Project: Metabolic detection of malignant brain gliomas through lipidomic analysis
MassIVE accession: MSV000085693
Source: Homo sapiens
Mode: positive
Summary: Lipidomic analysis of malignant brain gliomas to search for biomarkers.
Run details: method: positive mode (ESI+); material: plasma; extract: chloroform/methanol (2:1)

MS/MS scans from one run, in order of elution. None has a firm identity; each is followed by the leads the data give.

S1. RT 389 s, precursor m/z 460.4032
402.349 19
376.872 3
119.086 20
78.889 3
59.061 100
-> Fragments with one fitting formula: 119.086 C9H11+, 59.061 C2H7N2+.

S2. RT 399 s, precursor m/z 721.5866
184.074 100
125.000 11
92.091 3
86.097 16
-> Candidate ion formulas, none certain: C39H82N2O7P+ 0.72. The first would be C39H81N2O7P as [M+H]+. Assuming C39H82N2O7P+: main product ions: 184.074 C5H15NO4P+, 125.000 C2H6O4P+, 86.097 C5H12N+.

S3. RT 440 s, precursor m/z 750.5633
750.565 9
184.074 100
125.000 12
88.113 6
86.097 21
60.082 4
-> Composition C40H81NO9P+; not identified further. Class: Glycerophospholipids. (p = 1.00).
Peak assignments: 86.097 = C5H12N+; 88.113 = C5H14N+; 125.000 = C2H6O4P+; 184.074 = C5H15NO4P+; 750.565 = precursor

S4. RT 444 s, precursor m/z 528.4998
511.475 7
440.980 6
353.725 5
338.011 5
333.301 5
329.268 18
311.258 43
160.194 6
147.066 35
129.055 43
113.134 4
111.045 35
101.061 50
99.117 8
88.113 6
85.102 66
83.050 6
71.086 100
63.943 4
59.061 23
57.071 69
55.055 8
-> Ion C32H66NO4+, likely [M+NH4]+ of C32H62O4; structure open. (p = 0.89).
Peak assignments: 55.055 = C4H7+; 57.071 = C4H9+; 71.086 = C5H11+; 83.050 = C5H7O+; 85.102 = C6H13+; 99.117 = C7H15+; 101.061 = C5H9O2+; 111.045 = C6H7O2+; 113.134 = C8H17+; 129.055 = C6H9O3+; 147.066 = C6H11O4+; 333.301 = C19H41O4+; 511.475 = C32H63O4+ (NH3 lost)
Structure candidates for C32H62O4 [M+NH4]+, most likely first: bis(11-methyldodecyl) hexanedioate, CC(C)CCCCCCCCCCOC(=O)CCCCC(=O)OCCCCCCCCCCC(C)C (16%); ditridecyl hexanedioate, CCCCCCCCCCCCCOC(=O)CCCCC(=O)OCCCCCCCCCCCCC (12%); other (72%)

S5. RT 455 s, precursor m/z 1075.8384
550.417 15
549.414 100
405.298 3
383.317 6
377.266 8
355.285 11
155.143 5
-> Composition C62H116NaO12+; not identified further. Some main peaks are unassigned, so the spectrum may be mixed.

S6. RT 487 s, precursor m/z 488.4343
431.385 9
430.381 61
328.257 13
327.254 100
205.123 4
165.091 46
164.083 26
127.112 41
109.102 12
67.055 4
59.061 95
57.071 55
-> Fragments with one fitting formula: 127.112 C8H15O+, 109.102 C8H13+, 59.061 C2H7N2+, 57.071 C4H9+.

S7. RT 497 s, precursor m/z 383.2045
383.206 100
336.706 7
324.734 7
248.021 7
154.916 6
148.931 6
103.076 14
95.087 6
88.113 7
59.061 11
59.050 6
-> Best ion formula, uncertain: C18H32NaO7+. Another ion of the same compound would help confirm this.

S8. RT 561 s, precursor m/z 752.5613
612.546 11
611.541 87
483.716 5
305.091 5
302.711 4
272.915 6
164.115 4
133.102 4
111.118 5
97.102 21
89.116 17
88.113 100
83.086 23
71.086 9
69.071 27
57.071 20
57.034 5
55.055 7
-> Likely the lipid LPE 38:5 (C43H78NO7P, [M+H]+). A better scan would help confirm this. (p = 0.71).
Peak assignments: 55.055 = C4H7+; 57.034 = C3H5O+; 57.071 = C4H9+; 69.071 = C5H9+; 71.086 = C5H11+; 83.086 = C6H11+; 88.113 = C5H14N+; 97.102 = C7H13+; 111.118 = C8H15+; 133.102 = C10H13+; 611.541 = C41H71O3+
